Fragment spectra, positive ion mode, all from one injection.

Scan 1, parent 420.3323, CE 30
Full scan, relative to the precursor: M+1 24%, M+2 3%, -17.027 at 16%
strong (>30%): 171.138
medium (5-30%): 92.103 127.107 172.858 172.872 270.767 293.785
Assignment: Tentatively Triethylene glycol bis(2-ethylhexanoate), CCCCC(CC)C(=O)OCCOCCOCCOC(=O)C(CC)CCCC or a related isomer (C22H42O6, [M+NH4]+). (p = 0.57). RT = 3 s.
Candidates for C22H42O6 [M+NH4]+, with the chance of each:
Triethylene glycol bis(2-ethylhexanoate), CCCCC(CC)C(=O)OCCOCCOCCOC(=O)C(CC)CCCC: 20%
something else: 80%

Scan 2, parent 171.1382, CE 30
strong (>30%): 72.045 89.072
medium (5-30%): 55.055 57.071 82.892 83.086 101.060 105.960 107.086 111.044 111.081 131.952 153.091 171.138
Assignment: Ion C10H19O2+, likely [M+H]+ of C10H18O2; structure open. The spectrum may be mixed. RT = 8 s

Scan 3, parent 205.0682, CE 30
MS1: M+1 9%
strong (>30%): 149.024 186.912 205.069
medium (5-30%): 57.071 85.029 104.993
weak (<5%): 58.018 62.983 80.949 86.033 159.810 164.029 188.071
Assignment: No confident formula. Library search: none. RT = 14 s

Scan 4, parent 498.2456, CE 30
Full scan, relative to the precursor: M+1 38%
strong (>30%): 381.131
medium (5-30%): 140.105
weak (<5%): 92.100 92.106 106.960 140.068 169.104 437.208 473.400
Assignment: Candidate ion formulas, none certain: C26H37NNaO7+ (score 0.16, explains 60%). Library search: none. RT = 20 s

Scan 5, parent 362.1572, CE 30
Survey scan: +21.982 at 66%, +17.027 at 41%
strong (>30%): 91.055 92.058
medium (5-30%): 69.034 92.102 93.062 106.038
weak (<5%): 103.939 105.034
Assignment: Low-mass fragments fit 91.055 C7H7+, 69.034 C4H5O+. Commonly read as 91.055 (benzyl or tropylium), though other structures fit. Candidate ion formulas, none certain: C15H28N3O3S2+ (score 0.15, explains 80%). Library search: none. RT = 23 s

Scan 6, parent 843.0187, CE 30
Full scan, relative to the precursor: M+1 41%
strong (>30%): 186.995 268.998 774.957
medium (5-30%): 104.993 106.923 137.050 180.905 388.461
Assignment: Reads as salt cluster ion (C20H30O20Na11+). (p = 0.66). RT = 26 s

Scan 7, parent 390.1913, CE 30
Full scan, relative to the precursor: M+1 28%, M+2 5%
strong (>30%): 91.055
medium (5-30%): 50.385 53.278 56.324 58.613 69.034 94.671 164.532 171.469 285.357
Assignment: Fragments: 91.055 C7H7+, 69.034 C4H5O+. Ion formula probably C21H28NO6+. Much of the strong signal is not assigned to this ion. RT = 30 s

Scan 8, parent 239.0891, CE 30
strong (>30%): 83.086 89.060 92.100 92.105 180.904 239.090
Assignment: The ion is C10H16NaO5+. This ion alone may not settle the call. Much of the strong signal is not assigned to this ion. The spectrum may be mixed. RT = 31 s

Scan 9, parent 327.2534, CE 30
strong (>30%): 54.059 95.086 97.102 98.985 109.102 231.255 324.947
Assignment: Ion formula probably C19H35O4+. This spectrum alone may not be enough to confirm it. Much of the strong signal is not assigned to this ion. The spectrum may be mixed. RT = 44 s

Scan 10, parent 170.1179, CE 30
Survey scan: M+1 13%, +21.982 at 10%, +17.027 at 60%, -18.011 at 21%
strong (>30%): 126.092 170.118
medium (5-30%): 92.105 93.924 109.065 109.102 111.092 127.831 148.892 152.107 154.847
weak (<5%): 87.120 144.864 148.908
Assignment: The ion is C9H16NO2+. A better scan would help confirm this. (p = 0.96). RT = 50 s

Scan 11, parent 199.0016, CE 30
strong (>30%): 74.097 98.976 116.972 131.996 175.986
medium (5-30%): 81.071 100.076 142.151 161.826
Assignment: Reads as inorganic or metal-containing ion. (p = 0.80) The spectrum may be mixed. RT = 50 s

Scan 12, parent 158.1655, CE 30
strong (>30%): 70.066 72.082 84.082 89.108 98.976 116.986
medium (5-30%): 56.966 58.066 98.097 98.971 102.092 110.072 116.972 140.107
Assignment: Fragment formulas: 89.108 C4H13N2+, 72.082 C4H10N+, 70.066 C4H8N+. Ion C8H20N3+, likely [M+H]+ of C8H19N3; structure open. The spectrum may be mixed. RT = 51 s

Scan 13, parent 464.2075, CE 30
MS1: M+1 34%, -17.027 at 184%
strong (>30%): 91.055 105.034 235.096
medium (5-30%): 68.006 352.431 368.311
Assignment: Low-mass fragments fit 91.055 C7H7+. Commonly read as 91.055 (benzyl or tropylium), though other structures fit. Candidate ion formulas, none certain: C25H32F2NO3S+ (score 0.23, explains 71%). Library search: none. RT = 56 s

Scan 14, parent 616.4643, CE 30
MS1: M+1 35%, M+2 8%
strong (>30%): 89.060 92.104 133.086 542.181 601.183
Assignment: Ion formula probably C30H66NO11+. Much of the strong signal is not assigned to this ion. RT = 63 s

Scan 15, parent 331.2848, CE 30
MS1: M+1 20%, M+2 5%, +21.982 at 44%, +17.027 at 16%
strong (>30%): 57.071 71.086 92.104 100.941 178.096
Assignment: Peaks explained: 71.086 C5H11+, 57.071 C4H9+. The ion is C19H39O4+. RT = 68 s

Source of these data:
Organism: Homo sapiens
Instrument: Thermo Q Exactive Orbitrap
Material: melanoma cells
Strain: A375
Extract: methanol
Method: positive ion mode, C18 reversed phase
Sample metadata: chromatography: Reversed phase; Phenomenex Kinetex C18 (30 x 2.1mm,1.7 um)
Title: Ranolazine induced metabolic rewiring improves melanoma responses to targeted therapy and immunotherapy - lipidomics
